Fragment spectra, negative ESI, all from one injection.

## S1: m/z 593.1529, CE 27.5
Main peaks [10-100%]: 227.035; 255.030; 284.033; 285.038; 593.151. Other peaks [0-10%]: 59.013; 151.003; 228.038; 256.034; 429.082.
[M-H]- of C27H30O15; a weak lead is kaempferol-3-O-rutinoside, CC1OC(OCC2OC(Oc3c(-c4ccc(O)cc4)oc4cc(O)cc(O)c4c3=O)C(O)C(O)C2O)C(O)C(O)C1O or something close to it.
Fragment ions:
  593.151 = C27H29O15- precursor
  284.033 = C15H8O6-•
  227.035 = C13H7O4-
Candidates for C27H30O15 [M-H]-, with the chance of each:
  kaempferol-3-O-rutinoside, CC1OC(OCC2OC(Oc3c(-c4ccc(O)cc4)oc4cc(O)cc(O)c4c3=O)C(O)C(O)C2O)C(O)C(O)C1O 0.66
  Kaempferol-3-O-glucoside-3''-rhamnoside, CC1OC(OC2C(O)C(CO)OC(Oc3c(-c4ccc(O)cc4)oc4cc(O)cc(O)c4c3=O)C2O)C(O)C(O)C1O 0.03
  Kaempferol-7-O-neohesperidoside, CC1OC(OC2C(Oc3c(-c4ccc(O)cc4)oc4cc(O)cc(O)c4c3=O)OC(CO)C(O)C2O)C(O)C(O)C1O 0.03
  not listed 0.28

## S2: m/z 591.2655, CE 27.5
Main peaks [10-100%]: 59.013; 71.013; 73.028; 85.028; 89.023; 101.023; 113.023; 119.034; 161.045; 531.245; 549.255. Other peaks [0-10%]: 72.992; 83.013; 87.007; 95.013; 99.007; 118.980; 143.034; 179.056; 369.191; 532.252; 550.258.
Ion formula probably C27H43O14-. This spectrum alone may not be enough to confirm it.

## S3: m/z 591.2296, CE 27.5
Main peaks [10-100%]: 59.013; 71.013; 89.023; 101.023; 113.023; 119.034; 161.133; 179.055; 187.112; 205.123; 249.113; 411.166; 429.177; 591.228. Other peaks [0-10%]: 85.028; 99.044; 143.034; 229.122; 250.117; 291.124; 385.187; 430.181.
Losses from the precursor: C6H10O5 to 429.177, C6H12O6 to 411.166.

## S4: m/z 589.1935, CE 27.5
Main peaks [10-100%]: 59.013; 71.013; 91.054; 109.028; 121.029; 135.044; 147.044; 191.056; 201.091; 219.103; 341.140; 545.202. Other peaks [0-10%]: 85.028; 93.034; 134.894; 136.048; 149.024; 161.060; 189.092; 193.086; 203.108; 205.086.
Candidate ion formulas, none certain: C30H29N4O9- (83% of fragment height).

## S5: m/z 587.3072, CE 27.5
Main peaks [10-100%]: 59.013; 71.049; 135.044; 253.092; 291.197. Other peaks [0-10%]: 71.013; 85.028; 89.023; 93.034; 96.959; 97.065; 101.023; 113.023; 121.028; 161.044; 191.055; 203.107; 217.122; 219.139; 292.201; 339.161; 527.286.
Ion formula probably C29H47O12-. This spectrum alone may not be enough to confirm it.
Fragment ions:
  291.197 = C18H27O3-
  253.092 = C9H17O8-
  135.044 = C8H7O2-

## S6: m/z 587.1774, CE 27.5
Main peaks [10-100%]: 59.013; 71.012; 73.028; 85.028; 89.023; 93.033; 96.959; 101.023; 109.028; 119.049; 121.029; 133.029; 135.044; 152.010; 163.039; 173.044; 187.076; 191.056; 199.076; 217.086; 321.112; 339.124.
Not annotated.

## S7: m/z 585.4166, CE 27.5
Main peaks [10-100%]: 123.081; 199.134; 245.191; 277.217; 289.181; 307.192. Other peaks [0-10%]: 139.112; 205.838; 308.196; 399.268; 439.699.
Ion formula probably C36H57O6-.
Fragment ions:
  307.192 = C18H27O4-
  289.181 = C18H25O3-
  277.217 = C18H29O2-
  245.191 = C17H25O-
  199.134 = C11H19O3-
  139.112 = C9H15O-

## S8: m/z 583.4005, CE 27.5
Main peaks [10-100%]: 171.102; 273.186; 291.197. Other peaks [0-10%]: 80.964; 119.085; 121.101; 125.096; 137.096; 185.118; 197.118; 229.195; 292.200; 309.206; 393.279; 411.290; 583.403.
Ion formula probably C36H55O6-.
Fragment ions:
  583.403 = C36H55O6- precursor
  411.290 = C27H39O3- (C9H16O3 lost)
  291.197 = C18H27O3-
  273.186 = C18H25O2-

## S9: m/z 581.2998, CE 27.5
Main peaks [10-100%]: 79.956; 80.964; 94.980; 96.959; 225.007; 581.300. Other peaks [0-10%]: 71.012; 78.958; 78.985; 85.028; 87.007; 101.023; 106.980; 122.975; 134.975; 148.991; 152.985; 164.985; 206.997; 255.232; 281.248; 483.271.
Ion formula probably C27H49O11S-. This spectrum alone may not be enough to confirm it.

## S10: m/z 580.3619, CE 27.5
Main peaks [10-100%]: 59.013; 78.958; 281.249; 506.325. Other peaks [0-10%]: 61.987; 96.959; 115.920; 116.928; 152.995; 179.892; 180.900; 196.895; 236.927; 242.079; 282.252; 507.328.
Tentatively the lipid LPC 18:1 (C26H52NO7P, [M+CH3COO]-). This spectrum alone may not be enough to confirm it.
Fragment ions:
  506.325 = C25H49NO7P- (C3H6O2 lost)
  281.249 = C18H33O2-

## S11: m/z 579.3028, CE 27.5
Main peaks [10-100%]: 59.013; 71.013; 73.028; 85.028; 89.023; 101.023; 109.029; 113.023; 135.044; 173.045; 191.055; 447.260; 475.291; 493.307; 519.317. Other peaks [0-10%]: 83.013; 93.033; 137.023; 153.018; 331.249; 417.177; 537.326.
Candidate ion formulas, none certain: C28H43N4O9- (95% of fragment height).

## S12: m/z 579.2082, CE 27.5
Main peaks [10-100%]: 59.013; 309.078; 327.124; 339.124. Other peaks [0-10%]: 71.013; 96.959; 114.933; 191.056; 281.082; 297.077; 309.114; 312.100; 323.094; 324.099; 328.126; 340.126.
The ion is C28H35O13-.

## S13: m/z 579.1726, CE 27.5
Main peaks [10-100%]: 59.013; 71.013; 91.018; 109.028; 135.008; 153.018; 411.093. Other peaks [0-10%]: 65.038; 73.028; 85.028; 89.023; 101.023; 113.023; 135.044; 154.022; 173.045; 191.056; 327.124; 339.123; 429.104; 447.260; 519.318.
Candidate ion formulas, none certain: C28H27N4O10- (85% of fragment height).

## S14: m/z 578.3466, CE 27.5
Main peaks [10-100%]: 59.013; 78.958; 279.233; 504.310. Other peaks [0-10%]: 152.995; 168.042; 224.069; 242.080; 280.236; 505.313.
Tentatively the lipid LPC 18:2 (C26H50NO7P, [M+CH3COO]-).
Fragment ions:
  504.310 = C25H47NO7P- (C3H6O2 lost)
  279.233 = C18H31O2-
  224.069 = C7H15NO5P-

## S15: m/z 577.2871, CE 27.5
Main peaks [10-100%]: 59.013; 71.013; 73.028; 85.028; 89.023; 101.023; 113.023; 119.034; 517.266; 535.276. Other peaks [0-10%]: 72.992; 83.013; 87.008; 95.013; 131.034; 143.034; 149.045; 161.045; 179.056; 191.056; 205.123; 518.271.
Losses from the precursor: C2H2O to 535.276, C2H4O2 to 517.266.

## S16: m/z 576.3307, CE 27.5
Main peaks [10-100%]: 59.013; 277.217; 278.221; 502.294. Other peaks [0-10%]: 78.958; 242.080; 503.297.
Ion C28H51NO9P-, likely [M+CH3COO]- of C26H48NO7P; structure open.
Fragment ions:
  502.294 = C25H45NO7P- (C3H6O2 lost)
  277.217 = C18H29O2-

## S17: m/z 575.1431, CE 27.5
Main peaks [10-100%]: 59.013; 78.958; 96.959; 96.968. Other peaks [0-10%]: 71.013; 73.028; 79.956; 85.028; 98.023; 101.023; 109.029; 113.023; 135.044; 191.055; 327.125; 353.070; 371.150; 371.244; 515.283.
Ion C24H31O14S-, likely [M-H]- of C24H32O14S; structure open.

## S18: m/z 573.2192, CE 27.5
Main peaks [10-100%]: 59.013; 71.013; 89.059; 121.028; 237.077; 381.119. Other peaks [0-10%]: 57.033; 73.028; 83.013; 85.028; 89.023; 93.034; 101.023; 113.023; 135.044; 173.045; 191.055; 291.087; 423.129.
The ion is C26H37O14-.

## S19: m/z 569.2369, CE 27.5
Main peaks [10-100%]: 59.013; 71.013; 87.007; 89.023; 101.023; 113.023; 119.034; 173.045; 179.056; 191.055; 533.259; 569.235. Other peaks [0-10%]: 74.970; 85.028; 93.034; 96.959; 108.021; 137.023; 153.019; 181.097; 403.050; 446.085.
Ion C25H42ClO12-, likely [M+Cl]- of C25H42O12; structure open.

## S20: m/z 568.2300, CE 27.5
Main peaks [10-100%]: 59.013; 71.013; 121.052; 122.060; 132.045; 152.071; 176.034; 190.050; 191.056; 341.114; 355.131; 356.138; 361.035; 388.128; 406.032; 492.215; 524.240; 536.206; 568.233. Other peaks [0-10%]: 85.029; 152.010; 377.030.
Losses from the precursor: CH4O to 536.206, CO2 to 524.240. Fragments with one fitting formula: 121.052 C5H5N4-.

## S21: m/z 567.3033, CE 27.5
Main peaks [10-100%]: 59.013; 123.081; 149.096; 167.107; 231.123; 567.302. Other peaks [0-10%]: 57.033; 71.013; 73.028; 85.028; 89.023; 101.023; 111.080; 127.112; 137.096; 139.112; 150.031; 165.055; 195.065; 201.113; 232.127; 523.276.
Candidate ion formulas, none certain: C27H43N4O9- (96% of fragment height).

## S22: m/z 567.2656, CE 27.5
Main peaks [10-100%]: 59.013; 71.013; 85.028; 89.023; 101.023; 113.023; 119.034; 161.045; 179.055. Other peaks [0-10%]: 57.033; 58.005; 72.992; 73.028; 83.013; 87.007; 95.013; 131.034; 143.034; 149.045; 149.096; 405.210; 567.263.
Ion formula probably C25H43O14-. This spectrum alone may not be enough to confirm it.

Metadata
Study organism: Morus alba
MS platform: Q Exactive
Dataset: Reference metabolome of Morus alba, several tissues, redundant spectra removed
